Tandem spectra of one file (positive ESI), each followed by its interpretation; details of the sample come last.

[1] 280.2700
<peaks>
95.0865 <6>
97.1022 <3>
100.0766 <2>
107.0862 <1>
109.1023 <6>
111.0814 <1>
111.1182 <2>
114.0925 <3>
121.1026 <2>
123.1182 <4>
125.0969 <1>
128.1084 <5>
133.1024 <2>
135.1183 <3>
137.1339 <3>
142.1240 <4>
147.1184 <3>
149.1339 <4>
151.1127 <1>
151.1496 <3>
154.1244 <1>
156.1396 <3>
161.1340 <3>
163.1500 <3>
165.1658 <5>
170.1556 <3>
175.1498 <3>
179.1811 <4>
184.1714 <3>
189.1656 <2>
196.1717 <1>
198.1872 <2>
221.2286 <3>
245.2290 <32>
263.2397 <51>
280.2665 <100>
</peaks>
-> Unknown. Observed at 32.5 min.

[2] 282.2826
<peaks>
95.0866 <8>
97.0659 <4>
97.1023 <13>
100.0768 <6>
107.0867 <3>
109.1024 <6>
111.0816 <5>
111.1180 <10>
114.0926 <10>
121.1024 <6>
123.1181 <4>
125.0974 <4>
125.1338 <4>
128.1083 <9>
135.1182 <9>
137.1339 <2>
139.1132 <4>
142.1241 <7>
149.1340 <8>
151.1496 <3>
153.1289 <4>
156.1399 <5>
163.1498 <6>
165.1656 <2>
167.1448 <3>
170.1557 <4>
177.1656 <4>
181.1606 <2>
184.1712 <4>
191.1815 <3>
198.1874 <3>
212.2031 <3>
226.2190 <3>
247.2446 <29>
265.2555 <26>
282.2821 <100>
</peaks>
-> A weak lead: FA 18:1 amide, C18H35NO, [M+H]+. Confidence 0.50. Observed at 32.8 min.
Annotated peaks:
m/z 282.2821 C18H36NO+ (precursor)
m/z 265.2555 C18H33O+
m/z 247.2446 C18H31+
m/z 226.2190 C14H28NO+
m/z 212.2031 C13H26NO+
m/z 198.1874 C12H24NO+
m/z 184.1712 C11H22NO+
m/z 181.1606 C12H21O+
m/z 170.1557 C10H20NO+
m/z 167.1448 C11H19O+
m/z 165.1656 C12H21+
m/z 156.1399 C9H18NO+
m/z 153.1289 C10H17O+
m/z 151.1496 C11H19+
m/z 149.1340 C11H17+
m/z 142.1241 C8H16NO+
m/z 139.1132 C9H15O+
m/z 137.1339 C10H17+
m/z 135.1182 C10H15+
m/z 128.1083 C7H14NO+
m/z 125.1338 C9H17+
m/z 125.0974 C8H13O+
m/z 123.1181 C9H15+
m/z 121.1024 C9H13+
m/z 114.0926 C6H12NO+
m/z 111.1180 C8H15+
m/z 111.0816 C7H11O+
m/z 109.1024 C8H13+
m/z 107.0867 C8H11+
m/z 100.0768 C5H10NO+
m/z 97.1023 C7H13+
m/z 97.0659 C6H9O+
m/z 95.0866 C7H11+

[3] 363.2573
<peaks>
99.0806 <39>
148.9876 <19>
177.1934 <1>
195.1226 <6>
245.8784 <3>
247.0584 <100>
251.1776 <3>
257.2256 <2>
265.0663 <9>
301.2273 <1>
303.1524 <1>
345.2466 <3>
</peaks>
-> Tentative composition C22H35O4+. This scan alone may not settle the call. Much of the strong signal is not assigned to this ion. Observed at 32.8 min.

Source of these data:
Sample origin: Mus musculus
Mass spectrometer: LTQ Orbitrap Velos
Preparation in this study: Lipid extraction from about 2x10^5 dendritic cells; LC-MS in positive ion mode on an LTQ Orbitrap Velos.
Run details: material: dendritic cells; method: lipidomics, positive mode, LTQ Orbitrap Velos; treatment: West Nile virus wild type (WNV-NY); time: 4 h
Study: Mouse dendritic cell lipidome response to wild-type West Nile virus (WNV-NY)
Tags: omics, proteomics, West Nile virus
MassIVE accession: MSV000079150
